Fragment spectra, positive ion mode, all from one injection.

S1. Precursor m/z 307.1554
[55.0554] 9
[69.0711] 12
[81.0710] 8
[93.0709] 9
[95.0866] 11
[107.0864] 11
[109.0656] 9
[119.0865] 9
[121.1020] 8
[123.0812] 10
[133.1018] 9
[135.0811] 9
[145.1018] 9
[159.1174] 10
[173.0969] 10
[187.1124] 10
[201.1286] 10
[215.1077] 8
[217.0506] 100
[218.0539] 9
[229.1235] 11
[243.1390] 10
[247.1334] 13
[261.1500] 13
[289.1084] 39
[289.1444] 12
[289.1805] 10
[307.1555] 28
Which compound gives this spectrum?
C17H23O5+; most likely C17H22O5 as [M+H]+. No structure assigned. Retention 440 s.

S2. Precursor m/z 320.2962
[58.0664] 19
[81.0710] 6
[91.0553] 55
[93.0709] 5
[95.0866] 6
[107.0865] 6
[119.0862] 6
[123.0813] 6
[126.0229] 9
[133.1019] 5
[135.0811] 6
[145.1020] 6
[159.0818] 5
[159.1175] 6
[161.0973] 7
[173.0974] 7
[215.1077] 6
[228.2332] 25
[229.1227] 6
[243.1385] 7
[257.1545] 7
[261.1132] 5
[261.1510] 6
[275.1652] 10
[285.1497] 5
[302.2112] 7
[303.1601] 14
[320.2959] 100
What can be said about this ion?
C21H38NO+; most likely C21H38NO as [M]+. No structure assigned. (p = 0.89). Retention 442 s.
Peak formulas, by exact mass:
58.0664 = C3H8N+
81.0710 = C6H9+
91.0553 = C7H7+
93.0709 = C7H9+
95.0866 = C7H11+
107.0865 = C8H11+
119.0862 = C9H11+
145.1020 = C11H13+ (C10H25NO lost)
159.1175 = C12H15+ (C9H23NO lost)
161.0973 = C11H13O+ (C10H25N lost)
228.2332 = C14H30NO+ (C7H8 lost)
320.2959 = C21H38NO+ precursor
Candidates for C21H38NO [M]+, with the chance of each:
benzyl-(12-hydroxydodecyl)-dimethylazanium, C[N+](C)(CCCCCCCCCCCCO)Cc1ccccc1, p=0.27
benzyl-(2-hydroxydodecyl)-dimethylazanium, CCCCCCCCCCC(O)C[N+](C)(C)Cc1ccccc1, p=0.04
not listed, p=0.69

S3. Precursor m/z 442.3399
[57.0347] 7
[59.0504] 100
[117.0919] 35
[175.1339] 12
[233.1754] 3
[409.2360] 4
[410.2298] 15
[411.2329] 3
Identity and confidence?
[M+NH4]+ of C21H44O8; best candidate, uncertain: PPG (7), CC(O)COC(C)COC(C)COC(C)COC(C)COC(C)COC(C)CO. (p = 0.69). Retention 418 s.
Peak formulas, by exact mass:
57.0347 = C3H5O+
59.0504 = C3H7O+
117.0919 = C6H13O2+
175.1339 = C9H19O3+
Candidates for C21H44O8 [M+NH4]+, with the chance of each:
PPG (7), CC(O)COC(C)COC(C)COC(C)COC(C)COC(C)COC(C)CO, p=0.69
CC(O)COCC(C)OCC(C)OCC(C)OCC(C)OCC(C)OCC(C)O, p=0.05
not listed, p=0.26

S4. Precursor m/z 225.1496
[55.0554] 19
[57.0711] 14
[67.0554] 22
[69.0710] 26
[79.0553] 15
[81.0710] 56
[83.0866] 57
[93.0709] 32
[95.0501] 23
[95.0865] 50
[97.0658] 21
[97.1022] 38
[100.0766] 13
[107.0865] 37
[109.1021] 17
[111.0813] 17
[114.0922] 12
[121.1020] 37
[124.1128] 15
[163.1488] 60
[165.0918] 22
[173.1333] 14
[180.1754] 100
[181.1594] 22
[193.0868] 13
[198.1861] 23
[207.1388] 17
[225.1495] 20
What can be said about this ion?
Ion formula C13H21O3+; adduct and structure open. (p = 0.98). Retention 434 s.
Peak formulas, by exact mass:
55.0554 = C4H7+ (C9H14O3 lost)
57.0711 = C4H9+ (C9H12O3 lost)
67.0554 = C5H7+ (C8H14O3 lost)
69.0710 = C5H9+ (C8H12O3 lost)
79.0553 = C6H7+ (C7H14O3 lost)
81.0710 = C6H9+ (C7H12O3 lost)
83.0866 = C6H11+ (C7H10O3 lost)
93.0709 = C7H9+ (C6H12O3 lost)
95.0501 = C6H7O+ (C7H14O2 lost)
95.0865 = C7H11+ (C6H10O3 lost)
97.0658 = C6H9O+ (C7H12O2 lost)
97.1022 = C7H13+ (C6H8O3 lost)
107.0865 = C8H11+ (C5H10O3 lost)
109.1021 = C8H13+ (C5H8O3 lost)
111.0813 = C7H11O+ (C6H10O2 lost)
163.1488 = C12H19+ (CH2O3 lost)
165.0918 = C10H13O2+ (C3H8O lost)
181.1594 = C12H21O+ (CO2 lost)
207.1388 = C13H19O2+ (H2O lost)
225.1495 = C13H21O3+ precursor

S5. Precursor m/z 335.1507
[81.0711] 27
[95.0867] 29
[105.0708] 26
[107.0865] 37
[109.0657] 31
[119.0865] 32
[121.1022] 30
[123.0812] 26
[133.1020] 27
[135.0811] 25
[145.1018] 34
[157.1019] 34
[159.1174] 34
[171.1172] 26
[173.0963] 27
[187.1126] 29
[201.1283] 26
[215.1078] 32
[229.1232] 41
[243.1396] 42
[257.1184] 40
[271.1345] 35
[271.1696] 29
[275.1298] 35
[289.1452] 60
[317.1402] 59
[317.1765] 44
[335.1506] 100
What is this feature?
C18H23O6+; most likely C18H22O6 as [M+H]+. No structure assigned. (p = 0.70). Retention 428 s.
Peak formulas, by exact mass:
81.0711 = C6H9+
95.0867 = C7H11+
105.0708 = C8H9+
107.0865 = C8H11+
109.0657 = C7H9O+
119.0865 = C9H11+
145.1018 = C11H13+ (C7H10O6 lost)
157.1019 = C12H13+ (C6H10O6 lost)
159.1174 = C12H15+ (C6H8O6 lost)
171.1172 = C13H15+ (C5H8O6 lost)
173.0963 = C12H13O+ (C6H10O5 lost)
187.1126 = C13H15O+ (C5H8O5 lost)
201.1283 = C14H17O+ (C4H6O5 lost)
215.1078 = C14H15O2+ (C4H8O4 lost)
229.1232 = C15H17O2+ (C3H6O4 lost)
243.1396 = C16H19O2+ (C2H4O4 lost)
257.1184 = C16H17O3+ (C2H6O3 lost)
271.1345 = C17H19O3+ (CH2O2 + H2O lost)
275.1298 = C16H19O4+ (C2H4O2 lost)
289.1452 = C17H21O4+ (CH2O2 lost)
317.1402 = C18H21O5+ (H2O lost)
335.1506 = C18H23O6+ precursor

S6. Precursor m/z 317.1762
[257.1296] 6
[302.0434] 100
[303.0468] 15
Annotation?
Best ion formula, uncertain: C19H25O4+. A better scan would help confirm this. Retention 438 s.

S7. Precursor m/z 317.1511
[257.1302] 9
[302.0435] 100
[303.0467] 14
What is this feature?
Best ion formula, uncertain: C17H21N2O4+. A better scan would help confirm this. Retention 440 s.

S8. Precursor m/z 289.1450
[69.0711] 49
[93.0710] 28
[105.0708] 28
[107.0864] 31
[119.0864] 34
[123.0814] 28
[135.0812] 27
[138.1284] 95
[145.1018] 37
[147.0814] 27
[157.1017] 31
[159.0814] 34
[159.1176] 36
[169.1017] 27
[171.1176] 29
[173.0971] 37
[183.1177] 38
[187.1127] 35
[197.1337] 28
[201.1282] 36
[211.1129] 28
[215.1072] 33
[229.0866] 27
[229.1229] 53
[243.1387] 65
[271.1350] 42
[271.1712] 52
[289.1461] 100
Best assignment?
Ion formula C17H21O4+; adduct and structure open. (p = 1.00). Retention 425 s.
Peak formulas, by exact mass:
69.0711 = C5H9+
93.0710 = C7H9+ (C10H12O4 lost)
105.0708 = C8H9+ (C9H12O4 lost)
107.0864 = C8H11+ (C9H10O4 lost)
119.0864 = C9H11+ (C8H10O4 lost)
145.1018 = C11H13+ (C6H8O4 lost)
147.0814 = C10H11O+ (C7H10O3 lost)
157.1017 = C12H13+ (C5H8O4 lost)
159.0814 = C11H11O+ (C6H10O3 lost)
159.1176 = C12H15+ (C5H6O4 lost)
169.1017 = C13H13+ (C4H8O4 lost)
171.1176 = C13H15+ (C4H6O4 lost)
173.0971 = C12H13O+ (C5H8O3 lost)
183.1177 = C14H15+ (C3H6O4 lost)
187.1127 = C13H15O+ (C4H6O3 lost)
197.1337 = C15H17+ (C2H4O4 lost)
201.1282 = C14H17O+ (C3H4O3 lost)
211.1129 = C15H15O+ (C2H6O3 lost)
215.1072 = C14H15O2+ (C3H6O2 lost)
229.0866 = C14H13O3+ (C3H8O lost)
229.1229 = C15H17O2+ (C2H4O2 lost)
243.1387 = C16H19O2+ (CH2O2 lost)
271.1350 = C17H19O3+ (H2O lost)
289.1461 = C17H21O4+ precursor

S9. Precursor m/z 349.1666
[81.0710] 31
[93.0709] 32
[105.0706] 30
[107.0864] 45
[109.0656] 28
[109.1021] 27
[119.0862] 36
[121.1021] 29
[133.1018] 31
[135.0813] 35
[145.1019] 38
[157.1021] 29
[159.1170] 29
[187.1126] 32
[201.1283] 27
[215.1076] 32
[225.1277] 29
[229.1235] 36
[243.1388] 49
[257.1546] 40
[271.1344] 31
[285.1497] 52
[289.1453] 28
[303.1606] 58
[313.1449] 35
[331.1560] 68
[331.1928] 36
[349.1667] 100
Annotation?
C19H25O6+; most likely C19H24O6 as [M+H]+. No structure assigned. (p = 0.85). Retention 431 s.
Peak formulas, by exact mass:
81.0710 = C6H9+
93.0709 = C7H9+
105.0706 = C8H9+
107.0864 = C8H11+
109.0656 = C7H9O+
109.1021 = C8H13+
119.0862 = C9H11+
145.1019 = C11H13+
157.1021 = C12H13+ (C7H12O6 lost)
159.1170 = C12H15+ (C7H10O6 lost)
187.1126 = C13H15O+ (C6H10O5 lost)
201.1283 = C14H17O+ (C5H8O5 lost)
215.1076 = C14H15O2+ (C5H10O4 lost)
225.1277 = C16H17O+ (C3H8O5 lost)
229.1235 = C15H17O2+ (C4H8O4 lost)
243.1388 = C16H19O2+ (C3H6O4 lost)
257.1546 = C17H21O2+ (C2H4O4 lost)
271.1344 = C17H19O3+ (C2H6O3 lost)
285.1497 = C18H21O3+ (CH2O2 + H2O lost)
289.1453 = C17H21O4+ (C2H4O2 lost)
303.1606 = C18H23O4+ (CH2O2 lost)
313.1449 = C19H21O4+ (2 H2O lost)
331.1560 = C19H23O5+ (H2O lost)
349.1667 = C19H25O6+ precursor

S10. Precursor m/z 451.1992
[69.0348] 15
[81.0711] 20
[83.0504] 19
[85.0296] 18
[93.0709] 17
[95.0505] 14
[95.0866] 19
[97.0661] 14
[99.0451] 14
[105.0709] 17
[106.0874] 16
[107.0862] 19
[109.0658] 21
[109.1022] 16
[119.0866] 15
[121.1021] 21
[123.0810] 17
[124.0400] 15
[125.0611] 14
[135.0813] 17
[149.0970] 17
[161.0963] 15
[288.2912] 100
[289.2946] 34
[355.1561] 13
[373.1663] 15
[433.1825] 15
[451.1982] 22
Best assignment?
C23H31O9+; most likely C23H30O9 as [M+H]+. No structure assigned. (p = 0.82). Retention 425 s.
Peak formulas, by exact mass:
69.0348 = C4H5O+
81.0711 = C6H9+
83.0504 = C5H7O+
85.0296 = C4H5O2+
93.0709 = C7H9+
95.0505 = C6H7O+
95.0866 = C7H11+
97.0661 = C6H9O+
99.0451 = C5H7O2+
105.0709 = C8H9+
107.0862 = C8H11+
109.0658 = C7H9O+
109.1022 = C8H13+
119.0866 = C9H11+
125.0611 = C7H9O2+
149.0970 = C10H13O+
161.0963 = C11H13O+
355.1561 = C21H23O5+ (C2H8O4 lost)
373.1663 = C21H25O6+ (C2H6O3 lost)
451.1982 = C23H31O9+ precursor

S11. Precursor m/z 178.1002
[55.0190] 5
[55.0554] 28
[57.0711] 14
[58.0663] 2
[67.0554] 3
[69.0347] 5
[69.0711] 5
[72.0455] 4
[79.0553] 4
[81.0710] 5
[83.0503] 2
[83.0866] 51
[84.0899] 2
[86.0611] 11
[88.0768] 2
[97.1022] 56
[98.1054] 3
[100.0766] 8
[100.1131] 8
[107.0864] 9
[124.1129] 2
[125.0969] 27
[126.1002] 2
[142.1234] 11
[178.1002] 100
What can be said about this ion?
C8H17ClNO+; most likely C8H16ClNO as [M+H]+. No structure assigned. (p = 0.89). Retention 439 s.
Peak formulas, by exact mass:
55.0190 = C3H3O+ (C5H14ClN lost)
55.0554 = C4H7+ (C4H10ClNO lost)
57.0711 = C4H9+ (C4H8ClNO lost)
67.0554 = C5H7+ (C3H10ClNO lost)
69.0347 = C4H5O+ (C4H12ClN lost)
69.0711 = C5H9+ (C3H8ClNO lost)
72.0455 = C3H6NO+ (C5H11Cl lost)
79.0553 = C6H7+ (C2H10ClNO lost)
81.0710 = C6H9+ (C2H8ClNO lost)
83.0503 = C5H7O+ (C3H10ClN lost)
83.0866 = C6H11+ (C2H6ClNO lost)
86.0611 = C4H8NO+ (C4H9Cl lost)
97.1022 = C7H13+ (CH4ClNO lost)
100.0766 = C5H10NO+ (C3H7Cl lost)
100.1131 = C6H14N+ (C2H3ClO lost)
142.1234 = C8H16NO+ (HCl lost)
178.1002 = C8H17ClNO+ precursor
Candidates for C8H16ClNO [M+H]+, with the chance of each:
8-chlorooctanamide, NC(=O)CCCCCCCCl, p=0.34
3-chlorooctanamide, CCCCCC(Cl)CC(N)=O, p=0.06
not listed, p=0.60

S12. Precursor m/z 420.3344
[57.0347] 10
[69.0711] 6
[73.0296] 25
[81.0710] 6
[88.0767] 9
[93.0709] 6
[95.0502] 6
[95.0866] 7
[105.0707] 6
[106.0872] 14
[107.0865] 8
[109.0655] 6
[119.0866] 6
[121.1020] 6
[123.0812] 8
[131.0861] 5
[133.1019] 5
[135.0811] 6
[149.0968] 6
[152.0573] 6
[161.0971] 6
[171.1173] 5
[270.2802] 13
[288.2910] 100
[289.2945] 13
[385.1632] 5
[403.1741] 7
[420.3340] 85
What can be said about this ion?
Neutral losses: C5H8O4 to 288.2910. Formula candidates: C22H46NO6+ 0.61. Under C22H46NO6+: peaks explained: 288.2910 C17H38NO2+, 270.2802 C17H36NO+, 171.1173 C13H15+, 161.0971 C11H13O+, 149.0968 C10H13O+, 131.0861 C10H11+, 119.0866 C9H11+, 109.0655 C7H9O+, 107.0865 C8H11+, 105.0707 C8H9+, 95.0866 C7H11+, 95.0502 C6H7O+, 93.0709 C7H9+, 81.0710 C6H9+, 73.0296 C3H5O2+, 69.0711 C5H9+, 57.0347 C3H5O+. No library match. Retention 442 s.

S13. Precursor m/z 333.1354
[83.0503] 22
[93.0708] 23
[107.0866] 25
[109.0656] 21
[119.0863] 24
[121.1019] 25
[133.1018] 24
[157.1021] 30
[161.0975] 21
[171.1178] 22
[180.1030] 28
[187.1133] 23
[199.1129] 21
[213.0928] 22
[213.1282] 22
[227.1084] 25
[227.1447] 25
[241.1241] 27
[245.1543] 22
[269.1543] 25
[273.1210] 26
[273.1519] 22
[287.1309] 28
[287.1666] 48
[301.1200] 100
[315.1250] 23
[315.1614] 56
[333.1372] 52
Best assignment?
Best ion formula, uncertain: C18H21O6+. (p = 0.75). Retention 416 s.
Peak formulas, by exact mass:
83.0503 = C5H7O+
93.0708 = C7H9+
107.0866 = C8H11+
109.0656 = C7H9O+
119.0863 = C9H11+
157.1021 = C12H13+ (C6H8O6 lost)
161.0975 = C11H13O+ (C7H8O5 lost)
171.1178 = C13H15+ (C5H6O6 lost)
187.1133 = C13H15O+ (C5H6O5 lost)
199.1129 = C14H15O+ (C4H6O5 lost)
213.0928 = C14H13O2+ (C4H8O4 lost)
213.1282 = C15H17O+ (C3H4O5 lost)
227.1084 = C15H15O2+ (C3H6O4 lost)
227.1447 = C16H19O+ (C2H2O5 lost)
241.1241 = C16H17O2+ (C2H4O4 lost)
245.1543 = C16H21O2+ (C2O4 lost)
287.1309 = C17H19O4+ (CH2O2 lost)
315.1250 = C18H19O5+ (H2O lost)
333.1372 = C18H21O6+ precursor

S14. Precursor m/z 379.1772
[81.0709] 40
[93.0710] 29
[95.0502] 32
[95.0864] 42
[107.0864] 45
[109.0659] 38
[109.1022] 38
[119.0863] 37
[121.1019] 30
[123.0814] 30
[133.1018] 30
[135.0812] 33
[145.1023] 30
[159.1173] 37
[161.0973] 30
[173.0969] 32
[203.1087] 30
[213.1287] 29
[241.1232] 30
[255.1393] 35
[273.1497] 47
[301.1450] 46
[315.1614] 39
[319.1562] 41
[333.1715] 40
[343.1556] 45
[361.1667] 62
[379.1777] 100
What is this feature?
C20H27O7+; most likely C20H26O7 as [M+H]+. No structure assigned. (p = 0.83). Retention 432 s.
Peak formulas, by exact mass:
81.0709 = C6H9+
93.0710 = C7H9+
95.0502 = C6H7O+
95.0864 = C7H11+
107.0864 = C8H11+
109.0659 = C7H9O+
109.1022 = C8H13+
119.0863 = C9H11+
145.1023 = C11H13+
159.1173 = C12H15+
161.0973 = C11H13O+
173.0969 = C12H13O+
203.1087 = C13H15O2+ (C7H12O5 lost)
213.1287 = C15H17O+ (C5H10O6 lost)
241.1232 = C16H17O2+ (C4H10O5 lost)
255.1393 = C17H19O2+ (C3H8O5 lost)
273.1497 = C17H21O3+ (C3H6O4 lost)
301.1450 = C18H21O4+ (C2H6O3 lost)
315.1614 = C19H23O4+ (CH2O2 + H2O lost)
319.1562 = C18H23O5+ (C2H4O2 lost)
333.1715 = C19H25O5+ (CH2O2 lost)
343.1556 = C20H23O5+ (2 H2O lost)
361.1667 = C20H25O6+ (H2O lost)
379.1777 = C20H27O7+ precursor
Candidates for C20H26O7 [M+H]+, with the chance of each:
Chaparrinone, CC1=CC(=O)C(O)C2(C)C1CC1OC(=O)CC3C(C)C(O)C4(O)OCC13C42, p=0.19
CC1COC2C1C13OC4OC(=O)CC45C(C(C)(C)C)CC(OC1=O)C35C2O, p=0.07
CC1COC2CC34C5CC(C(C)(C)C)C36CC(=O)OC6OC4(C(=O)O5)C12O, p=0.04
CC12CCC3C(=CC4OC(=O)C5(C)C4C34CCC5(O)OC4)C1(O)OCC2O, p=0.03
not listed, p=0.67

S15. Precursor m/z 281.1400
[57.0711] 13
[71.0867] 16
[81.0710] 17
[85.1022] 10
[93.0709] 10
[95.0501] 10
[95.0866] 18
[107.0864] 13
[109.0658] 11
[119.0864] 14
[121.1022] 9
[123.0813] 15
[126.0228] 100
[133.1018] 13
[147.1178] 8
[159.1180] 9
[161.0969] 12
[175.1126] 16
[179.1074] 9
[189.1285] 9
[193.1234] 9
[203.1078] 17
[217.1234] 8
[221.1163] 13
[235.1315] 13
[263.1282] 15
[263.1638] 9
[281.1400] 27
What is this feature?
Ion formula C15H21O5+; adduct and structure open. (p = 1.00). Retention 442 s.
Peak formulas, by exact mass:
57.0711 = C4H9+
71.0867 = C5H11+
81.0710 = C6H9+
85.1022 = C6H13+ (C9H8O5 lost)
93.0709 = C7H9+ (C8H12O5 lost)
95.0501 = C6H7O+ (C9H14O4 lost)
95.0866 = C7H11+ (C8H10O5 lost)
107.0864 = C8H11+ (C7H10O5 lost)
109.0658 = C7H9O+ (C8H12O4 lost)
119.0864 = C9H11+ (C6H10O5 lost)
147.1178 = C11H15+ (C4H6O5 lost)
159.1180 = C12H15+ (C3H6O5 lost)
161.0969 = C11H13O+ (C4H8O4 lost)
175.1126 = C12H15O+ (C3H6O4 lost)
179.1074 = C11H15O2+ (C4H6O3 lost)
189.1285 = C13H17O+ (C2H4O4 lost)
193.1234 = C12H17O2+ (C3H4O3 lost)
203.1078 = C13H15O2+ (C2H6O3 lost)
217.1234 = C14H17O2+ (CH2O2 + H2O lost)
263.1282 = C15H19O4+ (H2O lost)
281.1400 = C15H21O5+ precursor

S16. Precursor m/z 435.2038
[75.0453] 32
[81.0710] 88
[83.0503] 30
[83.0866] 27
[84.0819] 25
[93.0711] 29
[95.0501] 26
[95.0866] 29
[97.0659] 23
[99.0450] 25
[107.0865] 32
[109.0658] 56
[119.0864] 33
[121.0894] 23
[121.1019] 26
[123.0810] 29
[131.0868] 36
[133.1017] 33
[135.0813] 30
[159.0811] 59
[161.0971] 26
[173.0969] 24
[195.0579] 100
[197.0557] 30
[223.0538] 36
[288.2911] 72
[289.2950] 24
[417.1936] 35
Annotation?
Neutral losses: H2O to 417.1936. Small ions: 131.0868 C10H11+, 119.0864 C9H11+, 109.0658 C7H9O+, 107.0865 C8H11+, 99.0450 C5H7O2+, 97.0659 C6H9O+, 95.0866 C7H11+, 95.0501 C6H7O+, 93.0711 C7H9+, 84.0819 C5H10N+, 83.0866 C6H11+, 83.0503 C5H7O+, 81.0710 C6H9+, 75.0453 C3H7O2+. Often a marker: 84.0819 (lysine or pipecolate immonium); isomers are possible. No formula scored well. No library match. Retention 440 s.

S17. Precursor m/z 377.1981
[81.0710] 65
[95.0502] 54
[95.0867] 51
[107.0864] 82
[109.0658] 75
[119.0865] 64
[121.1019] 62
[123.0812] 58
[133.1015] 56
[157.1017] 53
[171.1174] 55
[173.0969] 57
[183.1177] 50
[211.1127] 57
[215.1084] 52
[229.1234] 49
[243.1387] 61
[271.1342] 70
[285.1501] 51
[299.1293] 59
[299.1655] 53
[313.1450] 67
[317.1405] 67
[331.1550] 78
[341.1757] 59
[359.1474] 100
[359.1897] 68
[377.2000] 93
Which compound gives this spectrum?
C21H29O6+; most likely C21H28O6 as [M+H]+. No structure assigned. (p = 0.86). Retention 431 s.
Peak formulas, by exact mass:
81.0710 = C6H9+
95.0502 = C6H7O+
95.0867 = C7H11+
107.0864 = C8H11+
109.0658 = C7H9O+
119.0865 = C9H11+
157.1017 = C12H13+
171.1174 = C13H15+
173.0969 = C12H13O+
183.1177 = C14H15+ (C7H14O6 lost)
211.1127 = C15H15O+ (C6H14O5 lost)
215.1084 = C14H15O2+ (C7H14O4 lost)
229.1234 = C15H17O2+ (C6H12O4 lost)
243.1387 = C16H19O2+ (C5H10O4 lost)
271.1342 = C17H19O3+ (C4H10O3 lost)
285.1501 = C18H21O3+ (C3H8O3 lost)
299.1293 = C18H19O4+ (C3H10O2 lost)
299.1655 = C19H23O3+ (C2H6O3 lost)
313.1450 = C19H21O4+ (C2H8O2 lost)
317.1405 = C18H21O5+ (C3H8O lost)
331.1550 = C19H23O5+ (C2H6O lost)
341.1757 = C21H25O4+ (2 H2O lost)
359.1897 = C21H27O5+ (H2O lost)
377.2000 = C21H29O6+ precursor

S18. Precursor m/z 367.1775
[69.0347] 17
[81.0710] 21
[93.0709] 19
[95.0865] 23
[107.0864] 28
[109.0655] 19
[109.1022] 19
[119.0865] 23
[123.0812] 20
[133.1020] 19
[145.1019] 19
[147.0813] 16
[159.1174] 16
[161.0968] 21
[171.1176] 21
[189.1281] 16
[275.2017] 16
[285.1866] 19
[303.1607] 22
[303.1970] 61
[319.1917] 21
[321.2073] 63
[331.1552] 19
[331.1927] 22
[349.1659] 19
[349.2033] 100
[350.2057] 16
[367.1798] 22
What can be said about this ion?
C19H27O7+; most likely C19H26O7 as [M+H]+. No structure assigned. (p = 0.78). Retention 419 s.
Peak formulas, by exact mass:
69.0347 = C4H5O+
81.0710 = C6H9+
93.0709 = C7H9+
95.0865 = C7H11+
107.0864 = C8H11+
109.0655 = C7H9O+
109.1022 = C8H13+
119.0865 = C9H11+
145.1019 = C11H13+
147.0813 = C10H11O+
159.1174 = C12H15+
161.0968 = C11H13O+
171.1176 = C13H15+ (C6H12O7 lost)
189.1281 = C13H17O+ (C6H10O6 lost)
303.1607 = C18H23O4+ (CH2O2 + H2O lost)
331.1552 = C19H23O5+ (2 H2O lost)
349.1659 = C19H25O6+ (H2O lost)
367.1798 = C19H27O7+ precursor

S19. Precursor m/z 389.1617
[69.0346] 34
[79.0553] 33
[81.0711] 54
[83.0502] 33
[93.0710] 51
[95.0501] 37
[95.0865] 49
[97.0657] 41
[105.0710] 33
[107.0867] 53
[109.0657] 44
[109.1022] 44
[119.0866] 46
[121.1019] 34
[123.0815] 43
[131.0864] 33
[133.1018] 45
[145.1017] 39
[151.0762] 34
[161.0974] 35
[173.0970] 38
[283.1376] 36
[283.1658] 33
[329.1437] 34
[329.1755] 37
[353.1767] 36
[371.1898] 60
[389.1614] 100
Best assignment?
Best ion formula, uncertain: C21H25O7+. (p = 0.82). Retention 428 s.
Peak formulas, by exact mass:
69.0346 = C4H5O+
79.0553 = C6H7+
81.0711 = C6H9+
83.0502 = C5H7O+
93.0710 = C7H9+
95.0501 = C6H7O+
95.0865 = C7H11+
97.0657 = C6H9O+
105.0710 = C8H9+
107.0867 = C8H11+
109.0657 = C7H9O+
109.1022 = C8H13+
119.0866 = C9H11+
131.0864 = C10H11+
145.1017 = C11H13+
151.0762 = C9H11O2+
161.0974 = C11H13O+
173.0970 = C12H13O+
389.1614 = C21H25O7+ precursor

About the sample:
Listed for the study as a whole: Synechococcus, environmental samples
Instrument: Q Exactive
Method: Pos mode, MS2
Study: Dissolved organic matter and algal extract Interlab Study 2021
